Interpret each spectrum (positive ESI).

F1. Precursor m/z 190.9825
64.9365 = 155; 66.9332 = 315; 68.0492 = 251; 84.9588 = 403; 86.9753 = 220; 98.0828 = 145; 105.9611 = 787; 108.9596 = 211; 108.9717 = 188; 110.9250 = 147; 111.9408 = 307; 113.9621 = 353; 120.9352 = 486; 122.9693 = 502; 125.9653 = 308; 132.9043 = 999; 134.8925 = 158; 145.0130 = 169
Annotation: Likely inorganic or metal-containing ion. Estimated probability 0.65. Retention time: 1413 s.

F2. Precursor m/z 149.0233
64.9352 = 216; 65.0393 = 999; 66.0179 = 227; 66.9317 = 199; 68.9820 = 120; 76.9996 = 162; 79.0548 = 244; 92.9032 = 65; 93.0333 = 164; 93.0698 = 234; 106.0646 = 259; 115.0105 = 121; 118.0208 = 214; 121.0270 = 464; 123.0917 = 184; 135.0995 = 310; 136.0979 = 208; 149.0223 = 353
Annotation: Composition C8H5O3+; not identified further. Some main peaks are unassigned, so the spectrum may be mixed. Retention time: 1369 s.

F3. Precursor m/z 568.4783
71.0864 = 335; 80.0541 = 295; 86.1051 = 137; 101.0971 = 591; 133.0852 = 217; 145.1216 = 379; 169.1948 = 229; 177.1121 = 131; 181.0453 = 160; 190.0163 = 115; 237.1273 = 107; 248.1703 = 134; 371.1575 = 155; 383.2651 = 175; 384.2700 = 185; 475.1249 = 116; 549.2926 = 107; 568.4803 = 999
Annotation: Small ions: 169.1948 C12H25+, 71.0864 C5H11+. No confident formula. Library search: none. Retention time: 1361 s.

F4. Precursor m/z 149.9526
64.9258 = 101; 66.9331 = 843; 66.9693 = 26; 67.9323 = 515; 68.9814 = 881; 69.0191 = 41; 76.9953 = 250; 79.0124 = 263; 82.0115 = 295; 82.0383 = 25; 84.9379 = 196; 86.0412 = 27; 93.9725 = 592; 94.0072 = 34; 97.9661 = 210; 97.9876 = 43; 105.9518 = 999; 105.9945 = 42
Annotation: Likely inorganic or metal-containing ion. Estimated probability 0.65. Retention time: 1385 s.

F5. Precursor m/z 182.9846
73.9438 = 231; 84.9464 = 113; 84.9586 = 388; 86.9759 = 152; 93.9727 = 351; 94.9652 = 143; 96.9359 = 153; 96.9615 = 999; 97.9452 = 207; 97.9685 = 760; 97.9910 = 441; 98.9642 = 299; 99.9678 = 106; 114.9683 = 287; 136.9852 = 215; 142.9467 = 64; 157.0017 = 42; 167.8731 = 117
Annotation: Likely inorganic or metal-containing ion. Estimated probability 0.65. Retention time: 1391 s.

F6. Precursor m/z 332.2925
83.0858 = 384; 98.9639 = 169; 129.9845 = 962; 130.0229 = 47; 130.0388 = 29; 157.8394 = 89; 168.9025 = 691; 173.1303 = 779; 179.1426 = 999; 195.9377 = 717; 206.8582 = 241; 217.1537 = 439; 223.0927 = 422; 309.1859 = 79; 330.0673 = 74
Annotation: Composition C20H39NNaO+; not identified further. This ion alone may not settle the call. Some main peaks are unassigned, so the spectrum may be mixed. Retention time: 1328 s.

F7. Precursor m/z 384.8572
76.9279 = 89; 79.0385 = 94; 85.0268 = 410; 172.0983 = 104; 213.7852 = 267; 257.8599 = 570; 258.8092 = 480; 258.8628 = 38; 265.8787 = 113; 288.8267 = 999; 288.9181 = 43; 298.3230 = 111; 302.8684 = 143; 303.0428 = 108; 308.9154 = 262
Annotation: Likely inorganic or metal-containing ion. Estimated probability 0.65. Retention time: 1426 s.

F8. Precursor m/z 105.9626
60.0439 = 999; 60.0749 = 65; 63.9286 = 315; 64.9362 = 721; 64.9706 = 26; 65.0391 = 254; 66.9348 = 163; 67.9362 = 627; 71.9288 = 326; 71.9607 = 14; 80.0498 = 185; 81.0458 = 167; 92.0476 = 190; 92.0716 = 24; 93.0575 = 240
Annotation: No confident formula. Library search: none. Retention time: 1410 s.

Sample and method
Source: Homo sapiens
Mass spectrometer: 6540 Q-TOF LC/MS
Time: 16 h
Material: MAIT cells (CD161+ TCR Va7.2+), intracellular extract
Treatment: unstimulated control
Title: Metabolomics Workbench ST001653 - GNPS Mucosal-Associated-Invariant-T (MAIT) cells stimulated with IL-12/IL-12, anti-CD3/CD28 or both for 16 hours
Tags: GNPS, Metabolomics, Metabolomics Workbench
